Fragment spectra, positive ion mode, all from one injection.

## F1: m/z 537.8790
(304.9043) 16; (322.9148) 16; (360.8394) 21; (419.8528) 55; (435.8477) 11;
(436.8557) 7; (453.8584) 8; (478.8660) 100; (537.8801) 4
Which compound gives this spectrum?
Reads as inorganic or metal-containing ion. (p = 0.80). RT = 10.2 min

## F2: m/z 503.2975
(109.1016) 28 C8H13+; (113.0589) 35 C6H9O2+; (123.0414) 47 C5H8NaO2+; (123.0805) 55 C8H11O+; (133.0859) 53;
(181.0834) 35 C8H14NaO3+; (183.0627) 26 C7H12NaO4+; (197.0804) 25 C10H13O4+; (211.8414) 25; (251.1237) 23;
(253.1408) 29 C12H22NaO4+; (264.2689) 100; (280.2649) 23; (280.9722) 21; (371.1970) 32;
(429.2399) 25; (485.3981) 28; (503.2912) 69
What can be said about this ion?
Ion formula probably C27H44NaO7+. A better scan would help confirm this. (p = 0.69). RT = 10.6 min

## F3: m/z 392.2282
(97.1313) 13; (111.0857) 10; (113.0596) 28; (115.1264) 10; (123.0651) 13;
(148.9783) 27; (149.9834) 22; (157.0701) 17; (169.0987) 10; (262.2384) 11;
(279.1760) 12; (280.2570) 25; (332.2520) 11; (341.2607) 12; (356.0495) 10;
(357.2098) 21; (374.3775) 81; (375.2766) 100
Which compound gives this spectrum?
By mass alone: 113.0596 C6H9O2+. Formula: undetermined. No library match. RT = 10.2 min

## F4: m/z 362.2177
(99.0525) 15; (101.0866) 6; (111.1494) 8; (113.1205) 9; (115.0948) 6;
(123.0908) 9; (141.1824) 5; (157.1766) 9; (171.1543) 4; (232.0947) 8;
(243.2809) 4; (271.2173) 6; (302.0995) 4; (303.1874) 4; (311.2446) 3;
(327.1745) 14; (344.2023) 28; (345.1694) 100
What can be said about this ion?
Ion formula C17H32NO7+; adduct and structure open. A better scan would help confirm this. RT = 10.4 min

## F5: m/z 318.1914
(95.0854) 6 C7H11+; (97.0646) 52 C6H9O+; (99.0439) 100 C5H7O2+; (101.0595) 15 C5H9O2+; (109.0648) 7 C7H9O+;
(111.0435) 5 C6H7O2+; (111.0807) 7 C7H11O+; (113.0599) 10 C6H9O2+; (115.0754) 34 C6H11O2+; (123.0802) 10 C8H11O+;
(125.0602) 7 C7H9O2+; (127.0751) 5 C7H11O2+; (137.0954) 4 C9H13O+; (141.0913) 7 C8H13O2+; (145.0500) 6 C6H9O4+;
(157.0860) 46 C8H13O3+; (169.0870) 5; (318.1889) 4 C15H28NO6+ (precursor)
Identity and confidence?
Ion C15H28NO6+, likely [M+NH4]+ of C15H24O6; structure open. (p = 0.88). RT = 10.5 min.
Chance of each structure for C15H24O6 [M+NH4]+: 11% CC=COC1C(C2COC(C)(C)O2)OC2OC(C)(C)OC21; 89% none of these

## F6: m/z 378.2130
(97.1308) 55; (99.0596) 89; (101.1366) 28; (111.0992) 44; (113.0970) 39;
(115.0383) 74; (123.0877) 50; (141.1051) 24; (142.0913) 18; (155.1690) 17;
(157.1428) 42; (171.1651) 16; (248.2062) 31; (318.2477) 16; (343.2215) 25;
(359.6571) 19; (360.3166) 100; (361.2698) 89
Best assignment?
Formula: undetermined. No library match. RT = 10.7 min

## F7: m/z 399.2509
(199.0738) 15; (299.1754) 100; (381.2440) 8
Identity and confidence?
Ion formula C18H40O7P+; adduct and structure open. A better scan would help confirm this. RT = 10.2 min

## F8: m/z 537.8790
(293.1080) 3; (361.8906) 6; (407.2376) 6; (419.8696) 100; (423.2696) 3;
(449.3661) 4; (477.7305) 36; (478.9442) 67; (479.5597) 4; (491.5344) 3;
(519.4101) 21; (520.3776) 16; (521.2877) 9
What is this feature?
Reads as inorganic or metal-containing ion. A better scan would help confirm this. (p = 0.75). RT = 10.2 min

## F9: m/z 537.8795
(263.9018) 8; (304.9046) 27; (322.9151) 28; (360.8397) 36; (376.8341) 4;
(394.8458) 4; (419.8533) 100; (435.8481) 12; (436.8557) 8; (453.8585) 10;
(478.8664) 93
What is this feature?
Reads as inorganic or metal-containing ion. (p = 0.80). RT = 10.6 min

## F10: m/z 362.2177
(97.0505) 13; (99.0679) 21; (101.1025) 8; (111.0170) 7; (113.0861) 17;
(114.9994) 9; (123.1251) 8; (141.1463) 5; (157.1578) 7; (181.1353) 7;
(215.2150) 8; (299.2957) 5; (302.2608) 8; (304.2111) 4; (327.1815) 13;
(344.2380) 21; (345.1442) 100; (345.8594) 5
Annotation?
Ion formula C17H32NO7+; adduct and structure open. A better scan would help confirm this. RT = 10.7 min

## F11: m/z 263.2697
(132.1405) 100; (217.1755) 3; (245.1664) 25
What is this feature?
Ion formula probably C14H35N2O2+. A better scan would help confirm this. Much of the strong signal is not assigned to this ion. RT = 10.6 min

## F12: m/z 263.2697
(104.9922) 14; (123.0806) 4; (132.1385) 100 C7H18NO+; (217.1222) 3; (217.1595) 4;
(245.1179) 4; (245.1536) 8; (245.1899) 3; (245.2264) 4
Best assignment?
Ion formula probably C14H35N2O2+. (p = 0.74). RT = 10.3 min

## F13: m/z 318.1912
(95.0854) 5 C7H11+; (97.0645) 45 C6H9O+; (99.0439) 100 C5H7O2+; (101.0595) 13 C5H9O2+; (109.0646) 6 C7H9O+;
(111.0807) 7 C7H11O+; (113.0597) 13 C6H9O2+; (115.0753) 34 C6H11O2+; (121.1009) 4 C9H13+; (123.0807) 6 C8H11O+;
(125.0597) 6 C7H9O2+; (127.0756) 4; (137.0962) 5 C9H13O+; (141.0910) 5 C8H13O2+; (145.0492) 6 C6H9O4+;
(157.0859) 43 C8H13O3+; (169.0864) 6 C9H13O3+; (276.8173) 3
Annotation?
Ion C15H28NO6+, likely [M+NH4]+ of C15H24O6; structure open. (p = 0.87). RT = 10.3 min.
Chance of each structure for C15H24O6 [M+NH4]+: 11% CC=COC1C(C2COC(C)(C)O2)OC2OC(C)(C)OC21; 89% none of these

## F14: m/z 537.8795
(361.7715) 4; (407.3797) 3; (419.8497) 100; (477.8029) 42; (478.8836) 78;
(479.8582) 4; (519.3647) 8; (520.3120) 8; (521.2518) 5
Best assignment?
Reads as inorganic or metal-containing ion. A better scan would help confirm this. (p = 0.78). RT = 10.7 min

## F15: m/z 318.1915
(95.0856) 8 C7H11+; (97.0647) 42 C6H9O+; (99.0439) 100 C5H7O2+; (101.0597) 16 C5H9O2+; (109.0647) 5 C7H9O+;
(109.1008) 3; (111.0439) 7 C6H7O2+; (113.0599) 10 C6H9O2+; (115.0753) 31 C6H11O2+; (123.0806) 9 C8H11O+;
(125.0603) 4 C7H9O2+; (127.0753) 4; (137.0961) 5 C9H13O+; (139.0764) 4; (141.0913) 11 C8H13O2+;
(157.0859) 40 C8H13O3+; (169.0863) 6 C9H13O3+; (276.8192) 5
What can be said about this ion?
Ion C15H28NO6+, likely [M+NH4]+ of C15H24O6; structure open. (p = 0.88). RT = 10.7 min.
Chance of each structure for C15H24O6 [M+NH4]+: 11% CC=COC1C(C2COC(C)(C)O2)OC2OC(C)(C)OC21; 89% none of these

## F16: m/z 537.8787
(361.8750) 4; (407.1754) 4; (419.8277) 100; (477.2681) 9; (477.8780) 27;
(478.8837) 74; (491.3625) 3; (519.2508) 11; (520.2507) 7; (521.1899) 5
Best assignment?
Reads as inorganic or metal-containing ion. A better scan would help confirm this. (p = 0.73). RT = 10.5 min

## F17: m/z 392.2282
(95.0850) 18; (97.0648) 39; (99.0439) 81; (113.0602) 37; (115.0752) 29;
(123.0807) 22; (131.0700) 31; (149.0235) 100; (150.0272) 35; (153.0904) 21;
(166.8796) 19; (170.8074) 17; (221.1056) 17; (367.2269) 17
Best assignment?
By mass alone: 131.0700 C6H11O3+, 123.0807 C8H11O+, 115.0752 C6H11O2+, 113.0602 C6H9O2+, 99.0439 C5H7O2+, 97.0648 C6H9O+, 95.0850 C7H11+. Formula: undetermined. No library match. RT = 10.2 min

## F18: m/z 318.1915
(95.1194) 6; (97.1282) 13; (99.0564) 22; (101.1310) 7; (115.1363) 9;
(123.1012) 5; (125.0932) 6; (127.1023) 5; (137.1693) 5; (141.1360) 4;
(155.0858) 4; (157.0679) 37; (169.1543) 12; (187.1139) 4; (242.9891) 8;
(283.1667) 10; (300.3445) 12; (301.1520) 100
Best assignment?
Ion formula C15H28NO6+; adduct and structure open. A better scan would help confirm this. RT = 10.7 min

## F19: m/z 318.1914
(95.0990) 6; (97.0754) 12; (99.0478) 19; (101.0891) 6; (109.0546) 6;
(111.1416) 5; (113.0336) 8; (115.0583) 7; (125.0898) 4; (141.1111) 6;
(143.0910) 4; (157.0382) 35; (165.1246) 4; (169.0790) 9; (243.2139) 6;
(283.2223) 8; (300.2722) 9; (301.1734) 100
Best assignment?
Ion formula C15H28NO6+; adduct and structure open. A better scan would help confirm this. Much of the strong signal is not assigned to this ion. RT = 10.5 min

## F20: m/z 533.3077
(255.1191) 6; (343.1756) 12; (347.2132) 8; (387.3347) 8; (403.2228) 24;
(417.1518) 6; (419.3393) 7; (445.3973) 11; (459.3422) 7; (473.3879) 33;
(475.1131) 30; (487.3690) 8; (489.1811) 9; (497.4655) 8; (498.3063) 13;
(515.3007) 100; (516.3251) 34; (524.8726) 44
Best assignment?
Ion formula probably C28H46NaO8+. A better scan would help confirm this. RT = 10.1 min

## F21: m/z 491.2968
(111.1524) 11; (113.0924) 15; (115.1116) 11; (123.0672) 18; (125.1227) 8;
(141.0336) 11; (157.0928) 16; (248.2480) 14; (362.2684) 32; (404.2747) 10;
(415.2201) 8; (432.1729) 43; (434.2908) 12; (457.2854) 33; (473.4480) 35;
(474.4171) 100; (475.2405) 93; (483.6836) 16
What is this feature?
By mass alone: 115.1116 C7H15O+. Formula: undetermined. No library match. RT = 10.5 min

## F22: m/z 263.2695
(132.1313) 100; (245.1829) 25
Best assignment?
Ion formula probably C14H35N2O2+. A better scan would help confirm this. Much of the strong signal is not assigned to this ion. RT = 10.8 min

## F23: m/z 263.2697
(104.9923) 12; (123.0806) 4; (132.1385) 100 C7H18NO+; (217.1594) 3; (245.1176) 4;
(245.1535) 7
Best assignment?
Ion formula probably C14H35N2O2+. (p = 0.74). RT = 10.6 min

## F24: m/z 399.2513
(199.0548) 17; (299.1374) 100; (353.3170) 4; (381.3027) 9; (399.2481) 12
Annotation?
Ion formula C18H40O7P+; adduct and structure open. A better scan would help confirm this. Much of the strong signal is not assigned to this ion. RT = 10.5 min

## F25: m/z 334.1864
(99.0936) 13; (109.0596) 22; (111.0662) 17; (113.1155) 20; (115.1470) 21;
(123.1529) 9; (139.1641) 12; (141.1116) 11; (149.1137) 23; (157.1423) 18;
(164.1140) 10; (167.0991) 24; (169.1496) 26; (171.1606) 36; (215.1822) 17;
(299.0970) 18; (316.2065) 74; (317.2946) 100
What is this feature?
By mass alone: 171.1606 C8H19N4+, 111.0662 C4H7N4+. Formula: undetermined. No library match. RT = 10.5 min

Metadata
Instrument: LTQ Velos ETD
Study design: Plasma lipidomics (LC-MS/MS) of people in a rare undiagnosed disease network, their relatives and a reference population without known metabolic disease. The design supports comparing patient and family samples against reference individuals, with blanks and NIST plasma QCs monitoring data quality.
Method: LC-MS/MS lipidomics positive mode
Run type: blank
Title: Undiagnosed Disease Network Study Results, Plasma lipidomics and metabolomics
